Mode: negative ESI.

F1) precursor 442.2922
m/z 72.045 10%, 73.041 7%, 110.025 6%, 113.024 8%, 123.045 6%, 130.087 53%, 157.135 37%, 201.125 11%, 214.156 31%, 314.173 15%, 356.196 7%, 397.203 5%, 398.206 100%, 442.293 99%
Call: Likely formula C22H41N3O6 ([M-H]-, ion C22H40N3O6-). Estimated probability 0.76.

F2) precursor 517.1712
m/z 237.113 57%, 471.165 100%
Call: Mass differences fit CH2O2 to 471.165. Best ion formula, uncertain: C26H29O11-. Estimated probability 0.83.

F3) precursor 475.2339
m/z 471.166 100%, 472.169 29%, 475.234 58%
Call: The ion is C26H35O8-. This scan alone may not settle the call. Much of the strong signal is not assigned to this ion.
